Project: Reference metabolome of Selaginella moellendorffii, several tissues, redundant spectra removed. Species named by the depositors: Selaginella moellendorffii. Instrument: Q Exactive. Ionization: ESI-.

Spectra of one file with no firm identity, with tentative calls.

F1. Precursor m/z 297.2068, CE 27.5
297.2071 999 C17H29O4- (precursor)
111.0814 64 C7H11O-
279.1955 57
157.0870 56 C8H13O3-
195.1022 41 C11H15O3-
71.0501 34 C4H7O-
277.1816 20
113.0969 18 C7H13O-
235.2073 16 C16H27O- (CH2O3 lost)
83.0502 15 C5H7O-
Result: Ion C17H29O4-, likely [M-H]- of C17H30O4; structure open. Estimated probability 0.89.

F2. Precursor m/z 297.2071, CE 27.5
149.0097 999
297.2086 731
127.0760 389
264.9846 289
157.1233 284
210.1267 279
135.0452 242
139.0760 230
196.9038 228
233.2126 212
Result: Ion formula probably C17H29O4-.

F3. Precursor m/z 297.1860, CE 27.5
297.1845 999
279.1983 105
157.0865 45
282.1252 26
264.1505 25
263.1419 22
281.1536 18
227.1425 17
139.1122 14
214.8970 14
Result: No formula scored well. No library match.

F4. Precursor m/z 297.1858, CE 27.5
297.1858 999 C20H25O2- (precursor)
183.0118 187
282.1632 164 C19H22O2-•
199.1127 104 C14H15O- (C6H10O lost)
155.1078 29 C9H15O2-
94.8744 23
87.8635 20
282.1292 18
55.9237 15
Result: Ion formula probably C20H25O2-. Estimated probability 0.85.

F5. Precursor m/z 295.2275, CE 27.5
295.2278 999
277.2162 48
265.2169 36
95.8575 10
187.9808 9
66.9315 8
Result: Ion formula probably C18H31O3-.

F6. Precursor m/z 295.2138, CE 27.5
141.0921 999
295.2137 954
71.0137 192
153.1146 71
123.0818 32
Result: Candidate ion formulas, none certain: C15H27N4O2- (84% of fragment height); C14H31O6- (68% of fragment height). The first would be C15H28N4O2 as [M-H]-. Assuming C15H27N4O2-: fragments: 153.1146 C7H13N4-, 141.0921 C8H13O2-, 71.0137 C3H3O2-. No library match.

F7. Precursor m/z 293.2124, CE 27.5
293.2117 999 C18H29O3- (precursor)
96.9599 100
221.1548 100 C14H21O2- (C4H8O lost)
236.1049 57
191.1801 54 C14H23-
153.1284 38 C10H17O-
139.1131 20 C9H15O-
113.0971 14 C7H13O-
247.2057 14
263.2378 12
Result: Ion formula probably C18H29O3-. The call may need more than this one scan. Estimated probability 0.59.

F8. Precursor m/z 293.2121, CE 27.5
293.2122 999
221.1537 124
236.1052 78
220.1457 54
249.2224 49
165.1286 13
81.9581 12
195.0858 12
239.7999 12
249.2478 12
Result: Ion formula probably C18H29O3-. The call may need more than this one scan.

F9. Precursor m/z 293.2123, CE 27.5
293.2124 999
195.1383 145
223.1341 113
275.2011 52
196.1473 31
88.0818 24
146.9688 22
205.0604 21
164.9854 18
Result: Ion formula probably C18H29O3-. The call may need more than this one scan.

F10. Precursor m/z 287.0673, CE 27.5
287.0675 999 C14H11N2O5- (precursor)
215.0465 450 C11H7N2O3- (C3H4O2 lost)
111.0450 134 C6H7O2-
114.0560 119
183.0562 101 C11H7N2O-
154.9989 97
157.0327 68
173.0359 35 C9H5N2O2-
158.0607 34 C10H8NO-
243.0770 28 C13H11N2O3- (CO2 lost)
Result: Ion C14H11N2O5-, likely [M-H]- of C14H12N2O5; structure open. Estimated probability 0.72.

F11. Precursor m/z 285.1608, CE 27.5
285.1605 999 C17H21N2O2- (precursor)
98.0371 619
187.1237 118 C12H15N2- (C5H6O2 lost)
59.9851 58
97.0293 38 C5H5O2-
153.1481 28
222.0943 26
58.9747 24
73.0292 24
53.9108 21
Result: Ion formula probably C17H21N2O2-. Estimated probability 0.79.

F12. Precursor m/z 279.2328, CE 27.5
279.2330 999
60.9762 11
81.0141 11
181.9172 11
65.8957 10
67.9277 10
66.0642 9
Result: Ion formula probably C18H31O2-.

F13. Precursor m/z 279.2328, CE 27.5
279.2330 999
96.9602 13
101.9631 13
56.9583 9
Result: Ion formula probably C18H31O2-.

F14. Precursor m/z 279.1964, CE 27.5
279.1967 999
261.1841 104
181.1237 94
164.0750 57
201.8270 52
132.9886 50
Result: The ion is C17H27O3-.

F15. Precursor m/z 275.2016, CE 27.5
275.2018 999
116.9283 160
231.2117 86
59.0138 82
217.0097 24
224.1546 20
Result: The ion is C18H27O2-.

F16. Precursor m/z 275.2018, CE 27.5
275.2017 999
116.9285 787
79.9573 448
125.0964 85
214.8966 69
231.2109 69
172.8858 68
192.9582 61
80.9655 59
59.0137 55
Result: Ion formula probably C18H27O2-.

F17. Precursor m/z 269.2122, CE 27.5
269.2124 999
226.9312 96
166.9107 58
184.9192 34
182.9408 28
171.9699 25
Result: Ion formula probably C16H29O3-.

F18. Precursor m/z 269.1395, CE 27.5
269.1396 999 C14H21O5- (precursor)
251.1285 601 C14H19O4- (H2O lost)
233.1184 495 C14H17O3- (2 H2O lost)
207.1387 209 C13H19O2- (CH2O3 lost)
110.0371 118 C6H6O2-•
225.1499 110 C13H21O3- (CO2 lost)
99.0088 97 C4H3O3-
71.0501 51 C4H7O-
59.0135 46 C2H3O2-
189.1268 29
Result: Tentatively the lipid FA 14:3;O3 (C14H22O5, [M-H]-). Estimated probability 0.65.

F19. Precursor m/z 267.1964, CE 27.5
267.1965 999 C16H27O3- (precursor)
127.1127 116 C8H15O-
223.2063 37 C15H27O- (CO2 lost)
144.8820 20
Result: Ion C16H27O3-, likely [M-H]- of C16H28O3; structure open. Estimated probability 0.88.
Candidates for C16H28O3 [M-H]-, with the chance of each: 4-hydroxy-5-methyl-3-undecylideneoxolan-2-one, CCCCCCCCCCC=C1C(=O)OC(C)C1O: 0.10; 5-decyl-5-hydroxy-3,4-dimethylfuran-2-one, CCCCCCCCCCC1(O)OC(=O)C(C)=C1C: 0.03; other: 0.87

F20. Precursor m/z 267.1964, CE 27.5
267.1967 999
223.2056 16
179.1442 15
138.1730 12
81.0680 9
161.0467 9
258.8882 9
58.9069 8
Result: Ion formula probably C16H27O3-.

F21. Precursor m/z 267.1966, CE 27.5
267.1967 999 C16H27O3- (precursor)
111.0817 84 C7H11O-
137.0970 46 C9H13O-
223.2065 40 C15H27O- (CO2 lost)
127.1130 27 C8H15O-
94.0859 9
185.1553 8 C11H21O2- (C5H6O lost)
155.1076 7 C9H15O2-
74.0194 6
84.0345 6
Result: Tentatively the lipid FA 16:2;O (C16H28O3, [M-H]-). Estimated probability 0.64.

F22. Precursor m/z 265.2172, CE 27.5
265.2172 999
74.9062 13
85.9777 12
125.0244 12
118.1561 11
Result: Ion formula probably C17H29O2-.

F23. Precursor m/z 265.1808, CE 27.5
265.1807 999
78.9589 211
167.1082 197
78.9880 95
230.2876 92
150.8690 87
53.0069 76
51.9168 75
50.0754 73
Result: Ion formula probably C16H25O3-.

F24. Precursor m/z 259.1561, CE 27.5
217.1344 999 C13H17N2O- (CH2N2 lost)
259.1558 149 C14H19N4O- (precursor)
83.0614 120 C4H7N2-
85.0770 92 C4H9N2-
131.0502 79 C9H7O-
146.0613 74 C9H8NO-
242.1298 53 C14H16N3O- (NH3 lost)
58.0409 47
197.1180 33
Result: Ion C14H19N4O-, likely [M-H]- of C14H20N4O; structure open. Estimated probability 0.81.
Candidates for C14H20N4O [M-H]-, with the chance of each: N-[4-(diaminomethylideneamino)butyl]-3-phenylprop-2-enamide, N=C(N)NCCCCNC(=O)C=Cc1ccccc1 (in silico): 0.16; other: 0.84

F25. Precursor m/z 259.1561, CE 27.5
217.1344 999 C13H17N2O- (CH2N2 lost)
259.1558 149 C14H19N4O- (precursor)
83.0614 120 C4H7N2-
85.0770 92 C4H9N2-
131.0502 79 C9H7O-
146.0613 74 C9H8NO-
242.1298 53 C14H16N3O- (NH3 lost)
58.0409 47
197.1180 33
Result: Ion C14H19N4O-, likely [M-H]- of C14H20N4O; structure open. Estimated probability 0.81.
Candidates for C14H20N4O [M-H]-, with the chance of each: N-[4-(diaminomethylideneamino)butyl]-3-phenylprop-2-enamide, N=C(N)NCCCCNC(=O)C=Cc1ccccc1 (in silico): 0.16; other: 0.84

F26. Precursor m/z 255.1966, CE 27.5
255.1964 999 C15H27O3- (precursor)
227.2019 51 C14H27O2- (CO lost)
116.9286 26
114.9338 25
Result: Ion C15H27O3-, likely [M-H]- of C15H28O3; structure open. Estimated probability 0.79.

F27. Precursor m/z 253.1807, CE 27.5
253.1807 999 C15H25O3- (precursor)
235.1702 784 C15H23O2- (H2O lost)
171.1025 595 C9H15O3- (C6H10 lost)
59.0138 80 C2H3O2-
Result: Ion C15H25O3-, likely [M-H]- of C15H26O3; structure open. Likely class: Fatty Acyls. Estimated probability 0.98.

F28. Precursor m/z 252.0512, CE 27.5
136.0403 999 C7H6NO2- (piece *NC(=O)c1ccccc1O)
252.0512 230 C11H10NO6- (precursor)
115.0035 131 C4H3O4- (piece *C(CC(=O)O)C(=O)O)
164.0713 78 C9H10NO2- (C2O4 lost)
118.0298 76 C7H4NO-
93.0344 74 C6H5O- (piece *c1ccccc1O)
71.0137 67 C3H3O2-
137.0244 66 C7H5O3-
208.0612 62 C10H10NO4- (CO2 lost)
132.0303 41 C4H6NO4- (piece *NC(CC(=O)O)C(=O)O)
Result: [M-H]- of C11H11NO6, probably N-Salicyloylaspartic acid, O=C(O)CC(NC(=O)c1ccccc1O)C(=O)O. Likely class: Carboxylic acids and derivatives. Estimated probability 0.74.
Candidates for C11H11NO6 [M-H]-, with the chance of each: N-Salicyloylaspartic acid, O=C(O)CC(NC(=O)c1ccccc1O)C(=O)O: 0.74; other: 0.26

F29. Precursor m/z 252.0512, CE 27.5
136.0403 999 C7H6NO2- (piece *NC(=O)c1ccccc1O)
252.0513 238 C11H10NO6- (precursor)
115.0036 133 C4H3O4- (piece *C(CC(=O)O)C(=O)O)
164.0717 95 C9H10NO2- (C2O4 lost)
118.0296 91 C7H4NO-
93.0344 87 C6H5O- (piece *c1ccccc1O)
137.0244 75 C7H5O3-
71.0137 72 C3H3O2-
208.0616 60 C10H10NO4- (CO2 lost)
132.0301 45 C4H6NO4- (piece *NC(CC(=O)O)C(=O)O)
Result: [M-H]- of C11H11NO6, probably N-Salicyloylaspartic acid, O=C(O)CC(NC(=O)c1ccccc1O)C(=O)O. Likely class: Carboxylic acids and derivatives. Estimated probability 0.74.
Candidates for C11H11NO6 [M-H]-, with the chance of each: N-Salicyloylaspartic acid, O=C(O)CC(NC(=O)c1ccccc1O)C(=O)O: 0.74; other: 0.26

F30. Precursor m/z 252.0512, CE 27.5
132.0302 999 C4H6NO4-
93.0344 597 C6H5O-
136.0403 578 C7H6NO2-
252.0513 540 C11H10NO6- (precursor)
208.1090 509
71.0137 461 C3H3O2-
97.0293 459 C5H5O2-
125.0607 448
115.0035 322 C4H3O4-
137.0243 290 C7H5O3-
Result: [M-H]- of C11H11NO6; a weak lead is N-(4-hydroxybenzoyl) aspartic acid, O=C(O)CC(NC(=O)c1ccc(O)cc1)C(=O)O or something close to it. Likely class: Carboxylic acids and derivatives. Estimated probability 0.52.
Candidates for C11H11NO6 [M-H]-, with the chance of each: N-(4-hydroxybenzoyl) aspartic acid, O=C(O)CC(NC(=O)c1ccc(O)cc1)C(=O)O: 0.36; N-Salicyloylaspartic acid, O=C(O)CC(NC(=O)c1ccccc1O)C(=O)O: 0.04; other: 0.60

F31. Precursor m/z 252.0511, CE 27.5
132.0301 999 C4H6NO4-
252.0512 518 C11H10NO6- (precursor)
136.0403 511 C7H6NO2-
208.1093 490
93.0344 488 C6H5O-
97.0294 480 C5H5O2-
71.0137 464 C3H3O2-
125.0607 403
137.0244 321 C7H5O3-
115.0035 304 C4H3O4-
Result: [M-H]- of C11H11NO6; a weak lead is N-(4-hydroxybenzoyl) aspartic acid, O=C(O)CC(NC(=O)c1ccc(O)cc1)C(=O)O or something close to it. Likely class: Carboxylic acids and derivatives. Estimated probability 0.52.
Candidates for C11H11NO6 [M-H]-, with the chance of each: N-(4-hydroxybenzoyl) aspartic acid, O=C(O)CC(NC(=O)c1ccc(O)cc1)C(=O)O: 0.36; N-Salicyloylaspartic acid, O=C(O)CC(NC(=O)c1ccccc1O)C(=O)O: 0.04; other: 0.60

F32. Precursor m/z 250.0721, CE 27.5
164.0717 999 C9H10NO2- (C3H2O3 lost)
206.0822 578 C11H12NO3- (CO2 lost)
58.0298 511 C2H4NO-
132.0301 252 C4H6NO4-
147.0451 224 C9H7O2-
91.0552 162 C7H7-
88.0403 152 C3H6NO2-
70.0297 68 C3H4NO-
250.0721 41 C12H12NO5- (precursor)
Result: Tentatively n-carboxyacetyl-d-phenylalanine, O=C(O)CC(=O)NC(Cc1ccccc1)C(=O)O (C12H13NO5, [M-H]-). Likely class: Carboxylic acids and derivatives. Estimated probability 0.70.
Candidates for C12H13NO5 [M-H]-, with the chance of each: n-carboxyacetyl-d-phenylalanine, O=C(O)CC(=O)NC(Cc1ccccc1)C(=O)O: 0.70; other: 0.30

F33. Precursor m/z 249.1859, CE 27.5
249.1860 999 C16H25O2- (precursor)
191.1076 236 C12H15O2- (C4H10 lost)
135.0452 208 C8H7O2-
205.1584 112
216.0883 102
Result: Ion C16H25O2-, likely [M-H]- of C16H26O2; structure open. Estimated probability 0.86.

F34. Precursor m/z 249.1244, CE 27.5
249.1243 999 C13H17N2O3- (precursor)
135.0451 649 C8H7O2-
207.1133 73 C11H15N2O2- (C2H2O lost)
Result: Ion C13H17N2O3-, likely [M-H]- of C13H18N2O3; structure open. Estimated probability 0.81.
Candidates for C13H18N2O3 [M-H]-, with the chance of each: Caffeoyl putrescin, NCCCCNC(=O)C=Cc1ccc(O)c(O)c1: 0.22; other: 0.78
